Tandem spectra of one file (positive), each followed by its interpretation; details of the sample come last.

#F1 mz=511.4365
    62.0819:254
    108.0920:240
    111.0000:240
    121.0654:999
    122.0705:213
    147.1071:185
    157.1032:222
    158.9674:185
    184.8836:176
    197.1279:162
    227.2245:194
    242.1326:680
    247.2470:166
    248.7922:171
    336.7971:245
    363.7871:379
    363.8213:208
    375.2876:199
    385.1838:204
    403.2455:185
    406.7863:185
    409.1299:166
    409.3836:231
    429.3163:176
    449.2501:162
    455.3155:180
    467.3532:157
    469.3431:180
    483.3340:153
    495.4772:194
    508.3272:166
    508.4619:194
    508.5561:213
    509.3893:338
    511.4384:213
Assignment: [M]+ of C32H55N4O: Thonzonium, CCCCCCCCCCCCCCCC[N+](C)(C)CCN(Cc1ccc(OC)cc1)c1ncccn1, or an isomer much like it. Some main peaks are unassigned, so the spectrum may be mixed. It comes off at 8.6 min.

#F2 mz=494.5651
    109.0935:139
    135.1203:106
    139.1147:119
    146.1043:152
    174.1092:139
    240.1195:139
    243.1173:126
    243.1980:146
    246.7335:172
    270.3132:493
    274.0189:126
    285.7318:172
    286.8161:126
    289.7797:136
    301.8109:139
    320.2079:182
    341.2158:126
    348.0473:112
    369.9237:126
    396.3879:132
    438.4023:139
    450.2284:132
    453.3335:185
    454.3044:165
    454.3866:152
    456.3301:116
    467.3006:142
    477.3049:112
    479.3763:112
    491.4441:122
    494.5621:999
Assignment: Ion formula probably C34H72N+. Some main peaks are unassigned, so the spectrum may be mixed. It comes off at 8.9 min.

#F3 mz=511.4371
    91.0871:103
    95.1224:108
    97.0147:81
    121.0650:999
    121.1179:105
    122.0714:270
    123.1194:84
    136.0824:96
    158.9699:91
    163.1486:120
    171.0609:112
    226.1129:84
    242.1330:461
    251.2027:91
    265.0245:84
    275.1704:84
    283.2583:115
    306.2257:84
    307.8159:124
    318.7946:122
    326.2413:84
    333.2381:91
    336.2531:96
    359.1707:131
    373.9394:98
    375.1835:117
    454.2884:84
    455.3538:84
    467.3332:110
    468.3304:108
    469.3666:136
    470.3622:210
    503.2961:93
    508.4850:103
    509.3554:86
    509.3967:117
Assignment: [M]+ of C32H55N4O; a weak lead is Thonzonium, CCCCCCCCCCCCCCCC[N+](C)(C)CCN(Cc1ccc(OC)cc1)c1ncccn1 or something close to it. It comes off at 9.1 min.

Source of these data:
Instrument: maXis
Dose: 10 µM
Run type: standard
Extract: methanol
Title: NIH Pharmacologically Active Library
Repository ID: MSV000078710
